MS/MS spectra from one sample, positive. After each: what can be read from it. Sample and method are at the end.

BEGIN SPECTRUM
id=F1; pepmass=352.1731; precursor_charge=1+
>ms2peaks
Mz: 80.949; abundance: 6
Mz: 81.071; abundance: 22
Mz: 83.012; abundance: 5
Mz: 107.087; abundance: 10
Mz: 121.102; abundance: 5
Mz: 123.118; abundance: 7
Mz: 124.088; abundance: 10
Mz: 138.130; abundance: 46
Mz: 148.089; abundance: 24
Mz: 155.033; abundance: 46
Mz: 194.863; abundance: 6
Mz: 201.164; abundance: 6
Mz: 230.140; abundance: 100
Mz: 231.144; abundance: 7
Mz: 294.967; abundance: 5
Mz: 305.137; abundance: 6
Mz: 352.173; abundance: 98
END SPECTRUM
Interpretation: Ion C16H27NNaO6+, likely [M+Na]+ of C16H27NO6; structure open. This ion alone may not settle the call. (p = 0.89). Eluted at 4.7 min.
Annotated peaks: 83.012 C2H4NaO2+ | 107.087 C8H11+ | 121.102 C9H13+ | 148.089 C10H12O+• | 155.033 C7H7O4+ | 201.164 C15H21+ | 230.140 C11H20NO4+ | 305.137 C15H22NaO5+ | 352.173 C16H27NNaO6+ precursor

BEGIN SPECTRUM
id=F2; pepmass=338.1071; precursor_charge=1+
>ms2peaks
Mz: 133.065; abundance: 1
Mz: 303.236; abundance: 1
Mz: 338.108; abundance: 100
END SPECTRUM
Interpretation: Best ion formula, uncertain: C18H18NaO5+. What was isolated is the M+1 isotope of that ion. (p = 0.73). Eluted at 5.1 min.

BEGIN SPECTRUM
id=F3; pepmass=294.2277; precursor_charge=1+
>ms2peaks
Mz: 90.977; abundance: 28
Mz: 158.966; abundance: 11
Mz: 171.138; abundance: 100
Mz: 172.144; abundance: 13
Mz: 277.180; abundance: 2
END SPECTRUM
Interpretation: Composition C14H32NO5+; not identified further. Some main peaks are unassigned, so the spectrum may be mixed. Eluted at 4.3 min.

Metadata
Listed for the study as a whole: Homo sapiens, environmental samples
Instrument: Orbitrap (Q-Exactive)
Study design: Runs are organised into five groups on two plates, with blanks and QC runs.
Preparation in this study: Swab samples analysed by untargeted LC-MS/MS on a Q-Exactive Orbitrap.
Material: swab
